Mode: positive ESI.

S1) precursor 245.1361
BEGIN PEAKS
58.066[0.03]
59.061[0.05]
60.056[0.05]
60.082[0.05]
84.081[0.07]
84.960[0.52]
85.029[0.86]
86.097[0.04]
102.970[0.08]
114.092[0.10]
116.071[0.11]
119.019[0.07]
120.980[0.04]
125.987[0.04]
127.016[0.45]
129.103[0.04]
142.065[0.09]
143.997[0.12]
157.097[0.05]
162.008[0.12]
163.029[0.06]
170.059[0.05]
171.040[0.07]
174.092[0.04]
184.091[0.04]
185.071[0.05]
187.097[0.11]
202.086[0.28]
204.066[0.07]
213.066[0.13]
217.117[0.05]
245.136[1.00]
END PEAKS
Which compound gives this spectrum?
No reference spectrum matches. No formula scored well. Fragments with one fitting formula: 84.081 C5H10N+, 60.082 C3H10N+, 59.061 C2H7N2+. RT 1.8 min.

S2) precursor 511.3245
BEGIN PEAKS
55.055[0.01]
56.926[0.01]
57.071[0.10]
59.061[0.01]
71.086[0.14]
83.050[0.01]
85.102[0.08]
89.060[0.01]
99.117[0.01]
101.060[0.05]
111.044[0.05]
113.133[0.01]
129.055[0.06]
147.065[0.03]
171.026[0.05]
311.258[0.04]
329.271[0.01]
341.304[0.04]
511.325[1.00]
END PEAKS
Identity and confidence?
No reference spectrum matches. Candidate ion formulas, none certain: C26H48NaO8+ 0.12. Fragments with one fitting formula: 85.102 C6H13+, 71.086 C5H11+, 57.071 C4H9+. RT 7.1 min.

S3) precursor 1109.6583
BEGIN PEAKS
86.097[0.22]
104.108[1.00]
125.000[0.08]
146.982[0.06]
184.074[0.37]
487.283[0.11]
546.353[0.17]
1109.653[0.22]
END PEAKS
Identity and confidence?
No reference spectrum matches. No formula scored well. Fragments with one fitting formula: 104.108 C5H14NO+, 86.097 C5H12N+. RT 5.0 min.

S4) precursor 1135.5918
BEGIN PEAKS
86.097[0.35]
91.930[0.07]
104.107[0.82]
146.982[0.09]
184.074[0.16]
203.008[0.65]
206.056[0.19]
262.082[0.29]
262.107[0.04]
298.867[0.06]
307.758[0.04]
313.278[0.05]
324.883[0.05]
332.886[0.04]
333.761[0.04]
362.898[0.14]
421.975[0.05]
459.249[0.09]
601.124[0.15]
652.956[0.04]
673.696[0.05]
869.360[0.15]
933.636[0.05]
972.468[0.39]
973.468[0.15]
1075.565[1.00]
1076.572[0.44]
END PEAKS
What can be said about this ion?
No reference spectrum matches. No formula scored well. Fragments with one fitting formula: 104.107 C5H14NO+, 86.097 C5H12N+. RT 3.9 min.

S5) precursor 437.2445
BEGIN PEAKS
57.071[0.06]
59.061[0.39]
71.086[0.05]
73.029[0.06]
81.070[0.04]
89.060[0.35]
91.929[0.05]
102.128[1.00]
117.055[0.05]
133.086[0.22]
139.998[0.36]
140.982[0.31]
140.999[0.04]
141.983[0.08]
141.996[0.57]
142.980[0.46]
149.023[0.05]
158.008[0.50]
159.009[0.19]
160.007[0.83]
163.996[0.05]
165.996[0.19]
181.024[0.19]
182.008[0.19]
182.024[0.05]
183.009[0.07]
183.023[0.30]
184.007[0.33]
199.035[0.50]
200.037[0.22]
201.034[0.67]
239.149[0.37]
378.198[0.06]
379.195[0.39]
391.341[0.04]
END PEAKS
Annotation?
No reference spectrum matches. No formula scored well. Fragments with one fitting formula: 102.128 C6H16N+, 89.060 C4H9O2+, 59.061 C2H7N2+. RT 5.4 min.

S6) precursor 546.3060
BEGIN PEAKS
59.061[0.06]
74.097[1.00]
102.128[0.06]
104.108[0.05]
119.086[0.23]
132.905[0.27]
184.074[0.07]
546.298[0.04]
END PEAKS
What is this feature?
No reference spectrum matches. No formula scored well. Fragments with one fitting formula: 119.086 C9H11+, 74.097 C4H12N+, 59.061 C2H7N2+. RT 2.3 min.

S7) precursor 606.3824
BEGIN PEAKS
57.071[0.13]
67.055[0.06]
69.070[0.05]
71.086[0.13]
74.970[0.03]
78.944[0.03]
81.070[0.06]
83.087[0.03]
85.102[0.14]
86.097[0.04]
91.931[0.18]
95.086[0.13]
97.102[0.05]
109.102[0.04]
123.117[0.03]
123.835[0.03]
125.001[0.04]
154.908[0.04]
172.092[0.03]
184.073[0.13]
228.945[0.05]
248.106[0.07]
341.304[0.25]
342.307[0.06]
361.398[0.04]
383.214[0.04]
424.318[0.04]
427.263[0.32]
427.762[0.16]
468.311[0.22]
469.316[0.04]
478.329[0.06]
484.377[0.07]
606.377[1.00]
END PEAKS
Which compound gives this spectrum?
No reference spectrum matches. No formula scored well. Fragments with one fitting formula: 95.086 C7H11+, 85.102 C6H13+, 71.086 C5H11+. RT 6.7 min.

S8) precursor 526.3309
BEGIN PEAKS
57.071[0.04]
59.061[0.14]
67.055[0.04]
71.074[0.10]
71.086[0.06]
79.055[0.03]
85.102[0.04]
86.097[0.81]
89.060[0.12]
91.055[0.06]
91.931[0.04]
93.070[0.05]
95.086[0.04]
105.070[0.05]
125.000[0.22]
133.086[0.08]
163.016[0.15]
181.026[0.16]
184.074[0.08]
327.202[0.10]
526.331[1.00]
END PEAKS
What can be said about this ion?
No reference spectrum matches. No formula scored well. Fragments with one fitting formula: 89.060 C4H9O2+, 86.097 C5H12N+, 59.061 C2H7N2+. RT 3.4 min.

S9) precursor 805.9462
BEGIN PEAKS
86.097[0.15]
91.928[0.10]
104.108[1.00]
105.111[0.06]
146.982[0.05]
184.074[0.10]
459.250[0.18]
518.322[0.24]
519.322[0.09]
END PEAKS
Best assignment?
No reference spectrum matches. No formula scored well. Fragments with one fitting formula: 104.108 C5H14NO+, 86.097 C5H12N+. RT 3.9 min.

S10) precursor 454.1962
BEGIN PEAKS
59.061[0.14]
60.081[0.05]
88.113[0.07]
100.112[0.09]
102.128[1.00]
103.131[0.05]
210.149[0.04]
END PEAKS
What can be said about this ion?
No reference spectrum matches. Candidate ion formulas, none certain: C24H28N3O6+ 0.10. Fragments with one fitting formula: 102.128 C6H16N+, 100.112 C6H14N+, 59.061 C2H7N2+. RT 1.8 min.

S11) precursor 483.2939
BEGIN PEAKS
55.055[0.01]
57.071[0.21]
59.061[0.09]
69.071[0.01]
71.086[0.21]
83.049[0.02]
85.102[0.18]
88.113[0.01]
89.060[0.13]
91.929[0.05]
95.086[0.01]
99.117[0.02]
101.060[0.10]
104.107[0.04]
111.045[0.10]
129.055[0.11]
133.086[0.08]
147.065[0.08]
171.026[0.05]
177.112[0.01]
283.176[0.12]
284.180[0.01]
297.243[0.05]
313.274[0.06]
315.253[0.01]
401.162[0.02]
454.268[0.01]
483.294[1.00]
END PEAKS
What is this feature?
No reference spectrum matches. No formula scored well. Fragments with one fitting formula: 85.102 C6H13+, 71.086 C5H11+, 57.071 C4H9+. RT 5.6 min.

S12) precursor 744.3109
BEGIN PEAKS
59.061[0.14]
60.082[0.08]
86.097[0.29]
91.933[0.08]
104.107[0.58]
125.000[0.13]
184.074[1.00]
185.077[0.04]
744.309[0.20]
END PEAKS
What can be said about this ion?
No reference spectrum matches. No formula scored well. Fragments with one fitting formula: 104.107 C5H14NO+, 86.097 C5H12N+, 59.061 C2H7N2+. RT 2.6 min.

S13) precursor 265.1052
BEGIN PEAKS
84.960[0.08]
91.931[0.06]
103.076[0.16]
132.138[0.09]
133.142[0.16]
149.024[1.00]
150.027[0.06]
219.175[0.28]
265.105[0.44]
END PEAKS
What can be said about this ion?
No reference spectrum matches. Candidate ion formulas, none certain: C14H17O5+ 0.08. Fragments with one fitting formula: 132.138 C7H18NO+. RT 0.3 min.

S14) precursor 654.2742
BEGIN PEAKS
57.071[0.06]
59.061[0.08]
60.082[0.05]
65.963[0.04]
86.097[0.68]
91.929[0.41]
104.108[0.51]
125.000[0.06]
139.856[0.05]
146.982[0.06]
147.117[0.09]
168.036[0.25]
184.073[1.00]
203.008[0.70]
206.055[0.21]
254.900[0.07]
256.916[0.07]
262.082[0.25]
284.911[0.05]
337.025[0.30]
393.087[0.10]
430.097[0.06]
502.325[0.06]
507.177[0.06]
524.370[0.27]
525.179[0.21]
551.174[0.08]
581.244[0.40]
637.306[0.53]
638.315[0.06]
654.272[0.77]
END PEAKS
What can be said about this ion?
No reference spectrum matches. No formula scored well. Fragments with one fitting formula: 147.117 C11H15+, 104.108 C5H14NO+, 86.097 C5H12N+. RT 5.0 min.

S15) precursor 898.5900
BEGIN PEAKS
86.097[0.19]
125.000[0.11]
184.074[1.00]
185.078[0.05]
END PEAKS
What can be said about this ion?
Probably PC 44:10;O, C52H84NO9P, as [M+H]+. RT 6.8 min.

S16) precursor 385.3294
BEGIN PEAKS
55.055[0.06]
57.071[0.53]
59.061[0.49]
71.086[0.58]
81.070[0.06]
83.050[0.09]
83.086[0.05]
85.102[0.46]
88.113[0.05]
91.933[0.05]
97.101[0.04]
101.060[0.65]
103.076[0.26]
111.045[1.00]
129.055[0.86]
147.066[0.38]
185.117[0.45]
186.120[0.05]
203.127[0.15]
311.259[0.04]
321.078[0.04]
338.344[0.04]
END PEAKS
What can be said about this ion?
C23H45O4+; most likely C23H44O4 as [M+H]+. No structure assigned. RT 4.7 min.
Chance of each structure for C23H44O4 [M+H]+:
8% CCCCCCCCCCCCCOC(=O)CCCCC(=O)OCC(C)C (in silico)
3% CCCCCCCCCCCCCOC(=O)CCCCC(=O)OCCCC (in silico)
89% other

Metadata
Sample origin: Homo sapiens
MS platform: Q-Exactive
Preparation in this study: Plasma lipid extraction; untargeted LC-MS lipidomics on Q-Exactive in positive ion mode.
Material: plasma
Clinical group: normal control
Method: positive mode LC-MS, Q-Exactive
Project: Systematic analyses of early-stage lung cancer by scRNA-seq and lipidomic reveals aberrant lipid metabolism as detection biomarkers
